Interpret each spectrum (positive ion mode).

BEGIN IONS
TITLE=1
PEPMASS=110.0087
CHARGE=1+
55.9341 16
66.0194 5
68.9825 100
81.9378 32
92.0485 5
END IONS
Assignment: Likely inorganic or metal-containing ion.

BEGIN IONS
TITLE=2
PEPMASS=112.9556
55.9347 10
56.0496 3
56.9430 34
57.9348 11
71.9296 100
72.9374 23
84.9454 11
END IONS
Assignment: Likely inorganic or metal-containing ion.

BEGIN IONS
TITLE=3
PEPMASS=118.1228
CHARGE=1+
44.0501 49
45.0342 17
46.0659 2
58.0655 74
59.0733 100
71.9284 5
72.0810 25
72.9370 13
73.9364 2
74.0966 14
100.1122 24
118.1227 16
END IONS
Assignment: Likely N,N-Diethylethanolamine, CCN(CC)CCO (C6H15NO, [M+H]+). Likely class: Organonitrogen compounds.
Chance of each structure for C6H15NO [M+H]+: N,N-Diethylethanolamine, CCN(CC)CCO, p=80%; not listed, p=20%

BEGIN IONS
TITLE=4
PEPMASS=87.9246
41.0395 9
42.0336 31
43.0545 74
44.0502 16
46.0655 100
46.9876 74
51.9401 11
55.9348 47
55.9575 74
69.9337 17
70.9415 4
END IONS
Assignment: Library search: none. No confident formula.

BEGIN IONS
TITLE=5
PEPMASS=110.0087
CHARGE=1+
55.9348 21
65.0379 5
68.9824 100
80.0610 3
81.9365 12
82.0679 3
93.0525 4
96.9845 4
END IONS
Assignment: Likely inorganic or metal-containing ion.

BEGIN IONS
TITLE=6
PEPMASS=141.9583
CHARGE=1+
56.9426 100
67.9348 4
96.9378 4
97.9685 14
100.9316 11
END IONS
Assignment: Likely inorganic or metal-containing ion.

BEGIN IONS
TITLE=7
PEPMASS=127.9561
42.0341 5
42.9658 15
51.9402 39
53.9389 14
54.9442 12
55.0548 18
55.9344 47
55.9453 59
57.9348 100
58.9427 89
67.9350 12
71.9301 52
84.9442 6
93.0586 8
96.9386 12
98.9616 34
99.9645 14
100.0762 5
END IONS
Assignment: Likely inorganic or metal-containing ion.

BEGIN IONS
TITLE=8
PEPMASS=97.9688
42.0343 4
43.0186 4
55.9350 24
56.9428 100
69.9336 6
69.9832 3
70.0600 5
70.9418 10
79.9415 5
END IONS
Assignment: Likely inorganic or metal-containing ion.

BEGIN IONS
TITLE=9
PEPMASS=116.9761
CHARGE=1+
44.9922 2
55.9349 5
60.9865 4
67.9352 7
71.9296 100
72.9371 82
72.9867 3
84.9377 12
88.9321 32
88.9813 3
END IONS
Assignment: Likely inorganic or metal-containing ion.

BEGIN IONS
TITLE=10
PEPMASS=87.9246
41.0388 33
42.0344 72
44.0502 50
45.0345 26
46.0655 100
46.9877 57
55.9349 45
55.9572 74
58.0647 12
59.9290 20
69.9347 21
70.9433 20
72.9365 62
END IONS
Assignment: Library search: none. No confident formula. Mass differences fit CO to 59.9290.

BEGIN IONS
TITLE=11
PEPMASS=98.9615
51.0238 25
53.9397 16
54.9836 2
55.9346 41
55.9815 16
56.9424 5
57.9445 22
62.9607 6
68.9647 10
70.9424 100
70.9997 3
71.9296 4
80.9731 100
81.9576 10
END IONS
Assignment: Likely inorganic or metal-containing ion.

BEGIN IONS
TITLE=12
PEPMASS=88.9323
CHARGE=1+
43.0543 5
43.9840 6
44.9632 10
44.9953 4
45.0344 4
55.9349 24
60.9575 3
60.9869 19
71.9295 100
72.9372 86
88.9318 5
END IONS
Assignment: Likely inorganic or metal-containing ion.

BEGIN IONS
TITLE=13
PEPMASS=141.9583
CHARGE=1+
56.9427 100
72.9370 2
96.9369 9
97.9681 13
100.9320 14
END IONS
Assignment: Likely inorganic or metal-containing ion.

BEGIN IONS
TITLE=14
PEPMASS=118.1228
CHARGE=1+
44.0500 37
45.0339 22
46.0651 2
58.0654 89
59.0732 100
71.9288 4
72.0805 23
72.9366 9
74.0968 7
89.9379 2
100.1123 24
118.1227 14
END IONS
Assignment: Assigned ions: 100.1123 C6H14N+, 72.0805 C4H10N+, 58.0654 C3H8N+, 44.0500 C2H6N+. Likely N,N-Diethylethanolamine, CCN(CC)CCO (C6H15NO, [M+H]+). Likely class: Organonitrogen compounds.
Chance of each structure for C6H15NO [M+H]+: N,N-Diethylethanolamine, CCN(CC)CCO, p=80%; not listed, p=20%

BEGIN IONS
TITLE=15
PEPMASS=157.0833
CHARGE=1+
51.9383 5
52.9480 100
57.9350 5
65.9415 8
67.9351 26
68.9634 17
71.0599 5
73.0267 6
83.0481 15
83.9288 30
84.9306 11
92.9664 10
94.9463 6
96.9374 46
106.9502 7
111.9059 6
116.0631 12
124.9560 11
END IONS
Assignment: Likely inorganic or metal-containing ion.

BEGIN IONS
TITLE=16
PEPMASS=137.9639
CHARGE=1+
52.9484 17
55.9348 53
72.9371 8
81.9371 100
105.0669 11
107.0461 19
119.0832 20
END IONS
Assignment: Likely inorganic or metal-containing ion.

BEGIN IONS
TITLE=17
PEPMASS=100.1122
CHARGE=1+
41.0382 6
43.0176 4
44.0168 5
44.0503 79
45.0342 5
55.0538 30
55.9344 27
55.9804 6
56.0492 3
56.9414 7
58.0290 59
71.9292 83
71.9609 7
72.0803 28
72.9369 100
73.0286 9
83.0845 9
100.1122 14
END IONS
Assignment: Fragment formulas: 83.0845 C6H11+, 72.0803 C4H10N+, 55.0538 C4H7+, 44.0503 C2H6N+, 41.0382 C3H5+. Likely formula C6H13N ([M+H]+, ion C6H14N+). Some main peaks are unassigned, so the spectrum may be mixed.

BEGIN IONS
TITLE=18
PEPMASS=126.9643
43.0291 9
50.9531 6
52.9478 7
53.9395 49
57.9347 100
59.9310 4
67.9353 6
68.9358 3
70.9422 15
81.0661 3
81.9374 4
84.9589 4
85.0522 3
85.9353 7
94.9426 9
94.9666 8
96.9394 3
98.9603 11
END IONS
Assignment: Likely inorganic or metal-containing ion.

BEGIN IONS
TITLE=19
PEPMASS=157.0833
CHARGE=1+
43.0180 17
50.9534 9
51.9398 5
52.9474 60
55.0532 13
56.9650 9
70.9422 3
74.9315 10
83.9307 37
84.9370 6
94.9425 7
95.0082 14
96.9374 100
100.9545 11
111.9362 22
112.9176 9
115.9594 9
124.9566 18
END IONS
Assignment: Likely inorganic or metal-containing ion.

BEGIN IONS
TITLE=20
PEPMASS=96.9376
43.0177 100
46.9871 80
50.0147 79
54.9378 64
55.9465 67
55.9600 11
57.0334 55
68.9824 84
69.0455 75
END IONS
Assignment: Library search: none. No confident formula.

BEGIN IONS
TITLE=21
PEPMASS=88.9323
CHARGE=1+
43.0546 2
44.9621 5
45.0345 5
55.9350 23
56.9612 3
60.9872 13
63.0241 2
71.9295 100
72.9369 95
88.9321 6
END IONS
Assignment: Likely inorganic or metal-containing ion.

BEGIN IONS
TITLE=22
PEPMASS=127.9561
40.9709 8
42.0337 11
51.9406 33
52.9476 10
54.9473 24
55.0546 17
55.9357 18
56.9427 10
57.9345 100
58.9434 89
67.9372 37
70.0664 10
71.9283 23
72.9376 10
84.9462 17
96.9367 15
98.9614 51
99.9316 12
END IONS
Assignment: Likely inorganic or metal-containing ion.

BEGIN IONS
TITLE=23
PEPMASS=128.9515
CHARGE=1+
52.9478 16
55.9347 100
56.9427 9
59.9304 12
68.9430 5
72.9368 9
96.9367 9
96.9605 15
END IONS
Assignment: Likely inorganic or metal-containing ion.

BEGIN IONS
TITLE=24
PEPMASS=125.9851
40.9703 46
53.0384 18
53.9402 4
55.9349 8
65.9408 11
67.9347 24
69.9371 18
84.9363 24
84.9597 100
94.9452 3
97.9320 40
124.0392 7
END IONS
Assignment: Likely inorganic or metal-containing ion.

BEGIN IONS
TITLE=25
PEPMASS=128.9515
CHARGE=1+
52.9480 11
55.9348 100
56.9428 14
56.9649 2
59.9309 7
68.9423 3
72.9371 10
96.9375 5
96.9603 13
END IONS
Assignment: Likely inorganic or metal-containing ion.

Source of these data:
Sample origin: Homo sapiens
Mass spectrometer: 6545 Q-TOF LC/MS
Data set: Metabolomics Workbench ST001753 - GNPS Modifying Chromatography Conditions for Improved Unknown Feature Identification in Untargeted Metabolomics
Keywords: GNPS
